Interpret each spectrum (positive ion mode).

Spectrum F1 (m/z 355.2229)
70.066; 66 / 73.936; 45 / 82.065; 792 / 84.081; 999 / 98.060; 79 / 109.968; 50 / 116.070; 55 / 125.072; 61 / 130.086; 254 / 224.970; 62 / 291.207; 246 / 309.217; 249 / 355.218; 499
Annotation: Likely formula C18H30N2O5 ([M+H]+, ion C18H31N2O5+). A better scan would help confirm this. RT = 2.6 min.
Peak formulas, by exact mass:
- 309.217: C17H29N2O3+
- 291.207: C17H27N2O2+
- 130.086: C6H12NO2+
- 125.072: C6H9N2O+
- 116.070: C5H10NO2+
- 98.060: C5H8NO+
- 84.081: C5H10N+
- 82.065: C5H8N+
- 70.066: C4H8N+

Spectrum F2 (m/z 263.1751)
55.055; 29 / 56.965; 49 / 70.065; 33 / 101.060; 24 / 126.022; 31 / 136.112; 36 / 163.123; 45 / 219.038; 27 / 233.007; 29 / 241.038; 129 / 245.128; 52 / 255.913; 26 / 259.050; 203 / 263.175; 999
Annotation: Fragments with one fitting formula: 163.123 C10H15N2+, 136.112 C9H14N+, 101.060 C5H9O2+, 70.065 C4H8N+, 55.055 C4H7+. RT = 2.6 min

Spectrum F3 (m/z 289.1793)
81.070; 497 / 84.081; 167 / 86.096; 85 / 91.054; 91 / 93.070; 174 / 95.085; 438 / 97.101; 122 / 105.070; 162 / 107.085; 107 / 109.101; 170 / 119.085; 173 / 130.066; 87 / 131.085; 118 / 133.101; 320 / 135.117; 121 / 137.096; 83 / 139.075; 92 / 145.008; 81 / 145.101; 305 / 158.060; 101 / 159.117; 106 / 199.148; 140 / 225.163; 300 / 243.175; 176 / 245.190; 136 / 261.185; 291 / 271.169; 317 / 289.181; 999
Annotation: Precursor loses H2O to 271.169, CO to 261.185, CH2O2 to 243.175, CH2O2 + H2O to 225.163. Fragments with one fitting formula: 159.117 C12H15+, 145.101 C11H13+, 137.096 C9H13O+, 135.117 C10H15+, 133.101 C10H13+, 131.085 C10H11+, 119.085 C9H11+, 109.101 C8H13+, 107.085 C8H11+, 105.070 C8H9+, 97.101 C7H13+, 95.085 C7H11+, 93.070 C7H9+, 91.054 C7H7+, 86.096 C5H12N+, 84.081 C5H10N+, 81.070 C6H9+. RT = 2.6 min

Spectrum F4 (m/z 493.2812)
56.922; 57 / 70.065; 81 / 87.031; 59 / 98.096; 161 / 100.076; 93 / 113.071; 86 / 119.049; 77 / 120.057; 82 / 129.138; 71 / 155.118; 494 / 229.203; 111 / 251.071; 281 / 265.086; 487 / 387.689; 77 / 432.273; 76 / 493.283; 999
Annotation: Tentatively O=C1C2c3cc(ccc3OC2c2ccc(O)cc2)C2CC(O)=NCCCN1CCCCNCCCN2 or a related isomer (C28H36N4O4, [M+H]+). RT = 2.7 min.
Chance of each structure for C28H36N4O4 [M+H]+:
- O=C1C2c3cc(ccc3OC2c2ccc(O)cc2)C2CC(O)=NCCCN1CCCCNCCCN2 0.35
- O=C1CC2NCCCNCCCCN(CCCN1)C(=O)C=Cc1ccc(O)c(c1)Oc1ccc2cc1 0.12
- O=C1CC2NCCCNCCCCN(CCCN1)C(=O)C1c3c(cccc32)OC1c1ccc(O)cc1 0.11
- O=C1CC2NCCCCNCCCN(CCCN1)C(=O)C1c3cc2ccc3OC1c1ccc(O)cc1 0.06
- none of these 0.36
Peak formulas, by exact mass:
- 493.283: C28H37N4O4+ precursor
- 265.086: C17H13O3+
- 251.071: C16H11O3+
- 229.203: C11H25N4O+
- 155.118: C8H15N2O+
- 129.138: C7H17N2+
- 120.057: C8H8O+•
- 119.049: C8H7O+
- 113.071: C5H9N2O+
- 100.076: C5H10NO+
- 98.096: C6H12N+
- 70.065: C4H8N+

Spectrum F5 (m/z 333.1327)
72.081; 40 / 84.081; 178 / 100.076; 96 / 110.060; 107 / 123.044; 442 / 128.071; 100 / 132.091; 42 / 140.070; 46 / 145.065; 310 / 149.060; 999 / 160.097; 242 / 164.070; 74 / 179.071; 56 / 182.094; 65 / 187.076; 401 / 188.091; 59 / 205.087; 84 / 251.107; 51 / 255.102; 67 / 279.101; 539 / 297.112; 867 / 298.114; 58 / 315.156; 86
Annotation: Precursor loses 2 H2O to 297.112, 3 H2O to 279.101, C6H10O4 to 187.076. Fragments with one fitting formula: 160.097 C7H14NO3+, 128.071 C6H10NO2+, 123.044 C7H7O2+, 110.060 C6H8NO+, 100.076 C5H10NO+, 84.081 C5H10N+. RT = 2.7 min

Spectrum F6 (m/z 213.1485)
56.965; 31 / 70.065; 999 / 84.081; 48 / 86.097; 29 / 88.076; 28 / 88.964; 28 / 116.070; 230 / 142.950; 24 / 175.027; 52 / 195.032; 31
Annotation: No confident match or formula. RT = 2.7 min

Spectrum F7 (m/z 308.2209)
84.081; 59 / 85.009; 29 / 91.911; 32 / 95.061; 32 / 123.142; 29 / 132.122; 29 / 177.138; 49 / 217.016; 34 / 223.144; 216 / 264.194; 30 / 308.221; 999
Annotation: Fragments with one fitting formula: 95.061 C5H7N2+, 84.081 C5H10N+. RT = 2.8 min

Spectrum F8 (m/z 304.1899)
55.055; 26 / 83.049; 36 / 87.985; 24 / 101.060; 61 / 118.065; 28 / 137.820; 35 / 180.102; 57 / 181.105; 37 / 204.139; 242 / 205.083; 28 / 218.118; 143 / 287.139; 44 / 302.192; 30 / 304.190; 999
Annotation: Best ion formula, uncertain: C18H26NO3+. RT = 2.8 min.
Peak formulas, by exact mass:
- 304.190: C18H26NO3+ precursor
- 218.118: C13H16NO2+
- 204.139: C13H18NO+
- 180.102: C10H14NO2+
- 118.065: C8H8N+
- 101.060: C5H9O2+
- 83.049: C5H7O+
- 55.055: C4H7+

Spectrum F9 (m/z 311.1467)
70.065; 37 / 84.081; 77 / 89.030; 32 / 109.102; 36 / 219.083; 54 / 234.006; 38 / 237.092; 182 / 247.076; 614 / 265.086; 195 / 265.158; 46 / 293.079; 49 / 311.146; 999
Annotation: Fragments with one fitting formula: 84.081 C5H10N+, 70.065 C4H8N+. RT = 3.0 min

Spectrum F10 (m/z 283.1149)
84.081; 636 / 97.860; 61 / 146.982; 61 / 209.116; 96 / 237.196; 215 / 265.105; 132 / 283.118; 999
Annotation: Precursor loses H2O to 265.105, C2H2O3 to 209.116. Fragments with one fitting formula: 84.081 C5H10N+. RT = 3.1 min

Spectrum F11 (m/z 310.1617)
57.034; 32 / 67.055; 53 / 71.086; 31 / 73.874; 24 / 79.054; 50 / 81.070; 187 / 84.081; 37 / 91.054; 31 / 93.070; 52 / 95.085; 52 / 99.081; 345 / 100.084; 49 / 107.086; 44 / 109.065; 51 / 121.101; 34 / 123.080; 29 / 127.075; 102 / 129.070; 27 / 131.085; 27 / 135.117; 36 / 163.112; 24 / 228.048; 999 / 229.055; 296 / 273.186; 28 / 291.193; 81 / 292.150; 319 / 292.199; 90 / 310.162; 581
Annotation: Fragments with one fitting formula: 127.075 C7H11O2+, 109.065 C7H9O+, 99.081 C6H11O+, 95.085 C7H11+, 93.070 C7H9+, 81.070 C6H9+, 67.055 C5H7+. RT = 3.1 min

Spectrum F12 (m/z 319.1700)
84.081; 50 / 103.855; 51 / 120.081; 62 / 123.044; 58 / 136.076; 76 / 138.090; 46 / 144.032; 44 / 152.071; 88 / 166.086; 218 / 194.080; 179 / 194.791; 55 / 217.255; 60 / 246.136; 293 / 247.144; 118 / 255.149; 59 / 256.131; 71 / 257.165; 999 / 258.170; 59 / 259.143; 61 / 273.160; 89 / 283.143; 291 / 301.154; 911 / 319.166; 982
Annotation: Fragments with one fitting formula: 120.081 C8H10N+, 84.081 C5H10N+. RT = 3.1 min

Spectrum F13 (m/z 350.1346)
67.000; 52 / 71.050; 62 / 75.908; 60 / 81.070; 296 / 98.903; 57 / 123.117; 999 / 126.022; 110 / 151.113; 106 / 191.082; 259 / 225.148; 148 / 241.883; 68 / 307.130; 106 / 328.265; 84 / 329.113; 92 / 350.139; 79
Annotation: Precursor loses HNCO to 307.130. Fragments with one fitting formula: 123.117 C9H15+, 81.070 C6H9+, 71.050 C4H7O+. RT = 3.1 min

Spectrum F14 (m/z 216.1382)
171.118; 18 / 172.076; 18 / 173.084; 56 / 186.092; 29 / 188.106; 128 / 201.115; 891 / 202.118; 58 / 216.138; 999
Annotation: Likely formula C14H17NO ([M+H]+, ion C14H18NO+). RT = 3.1 min.
Chance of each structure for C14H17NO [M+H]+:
- 6-methoxy-4a-methyl-1,2,3,4-tetrahydrocarbazole, COc1ccc2c(c1)C1(C)CCCCC1=N2 0.06
- 7-methoxy-9-methyl-1,2,3,4-tetrahydrocarbazole, COc1ccc2c3c(n(C)c2c1)CCCC3 0.05
- 8-methoxy-5-methyl-2,3,4,9-tetrahydro-1H-carbazole, COc1ccc(C)c2c3c([nH]c12)CCCC3 0.05
- COc1cc2c3c(c1)c(C)c(C)n3CCC2 0.04
- 8-methoxy-9-methyl-1,2,3,4-tetrahydrocarbazole, COc1cccc2c3c(n(C)c12)CCCC3 0.04
- none of these 0.76
Peak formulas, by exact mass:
- 216.138: C14H18NO+ precursor
- 201.115: C13H15NO+•
- 188.106: C12H14NO+

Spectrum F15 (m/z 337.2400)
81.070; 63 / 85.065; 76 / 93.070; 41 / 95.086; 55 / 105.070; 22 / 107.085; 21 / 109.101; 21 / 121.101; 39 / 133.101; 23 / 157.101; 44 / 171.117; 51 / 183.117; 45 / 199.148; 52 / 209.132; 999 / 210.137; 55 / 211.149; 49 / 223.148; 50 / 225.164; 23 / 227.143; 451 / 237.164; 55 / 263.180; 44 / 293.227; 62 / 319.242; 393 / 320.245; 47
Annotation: Fragments with one fitting formula: 95.086 C7H11+, 85.065 C5H9O+, 81.070 C6H9+. RT = 3.6 min

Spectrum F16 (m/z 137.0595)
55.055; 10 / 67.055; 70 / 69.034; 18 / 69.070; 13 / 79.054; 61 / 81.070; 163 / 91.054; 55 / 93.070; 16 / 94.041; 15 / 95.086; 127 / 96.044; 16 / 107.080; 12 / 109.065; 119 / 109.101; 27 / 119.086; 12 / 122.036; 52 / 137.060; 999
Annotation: Likely formula C8H8O2 ([M+H]+, ion C8H9O2+). RT = 3.9 min.
Chance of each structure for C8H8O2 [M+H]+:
- Phenylacetic acid, O=C(O)Cc1ccccc1 0.10
- 4-Hydroxyphenylacetaldehyde, O=CCc1ccc(O)cc1 0.04
- none of these 0.86
Peak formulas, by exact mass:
- 137.060: C8H9O2+ precursor
- 122.036: C7H6O2+•
- 109.065: C7H9O+
- 93.070: C7H9+
- 91.054: C7H7+
- 81.070: C6H9+
- 79.054: C6H7+
- 69.034: C4H5O+
- 67.055: C5H7+
- 55.055: C4H7+

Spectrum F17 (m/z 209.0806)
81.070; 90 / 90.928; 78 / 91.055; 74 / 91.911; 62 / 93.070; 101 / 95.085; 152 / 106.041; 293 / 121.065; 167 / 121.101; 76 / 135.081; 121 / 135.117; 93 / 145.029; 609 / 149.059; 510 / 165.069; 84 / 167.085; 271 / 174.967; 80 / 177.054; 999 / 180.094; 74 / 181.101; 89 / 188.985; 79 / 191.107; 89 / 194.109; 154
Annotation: Likely formula C11H12O4 ([M+H]+, ion C11H13O4+). RT = 4.0 min.
Chance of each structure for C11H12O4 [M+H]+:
- Methyl ferulate, COC(=O)C=Cc1ccc(O)c(OC)c1 0.28
- COC(=O)C=CC1=C(OC)CC(=O)C=C1 (in silico) 0.03
- none of these 0.69
Peak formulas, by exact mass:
- 177.054: C10H9O3+
- 149.059: C9H9O2+
- 145.029: C9H5O2+
- 135.081: C9H11O+
- 121.101: C9H13+
- 121.065: C8H9O+
- 106.041: C7H6O+•
- 95.085: C7H11+
- 93.070: C7H9+
- 91.055: C7H7+
- 81.070: C6H9+

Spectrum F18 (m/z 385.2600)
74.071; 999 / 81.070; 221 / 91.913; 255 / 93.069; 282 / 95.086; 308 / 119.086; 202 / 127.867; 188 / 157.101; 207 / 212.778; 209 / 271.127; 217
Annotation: Fragments with one fitting formula: 157.101 C12H13+, 119.086 C9H11+, 95.086 C7H11+, 93.069 C7H9+, 81.070 C6H9+, 74.071 C2H8N3+. Tentative formulas, best first: C22H33N4O2+ 0.10. RT = 4.1 min

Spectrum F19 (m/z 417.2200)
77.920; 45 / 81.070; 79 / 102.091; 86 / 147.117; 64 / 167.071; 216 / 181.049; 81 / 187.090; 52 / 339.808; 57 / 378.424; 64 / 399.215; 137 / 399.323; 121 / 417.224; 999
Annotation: Fragments with one fitting formula: 167.071 C9H11O3+, 147.117 C11H15+, 102.091 C5H12NO+, 81.070 C6H9+. RT = 4.1 min

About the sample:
Sample origin: Mus musculus
Acquired on: Q Exactive
This injection: social defeat: SD; setting: chronic disruption of rhythms; latitude and longitude as deposited: 40.10 N, 107.25 W; time: day 48; material: feces; strain: C57BL/6N; treatment: heat-killed Mycobacterium vaccae immunization (vs vehicle); method: C18 reverse phase, positive mode, Q Exactive
Dataset: ONR Primary - Stool
MassIVE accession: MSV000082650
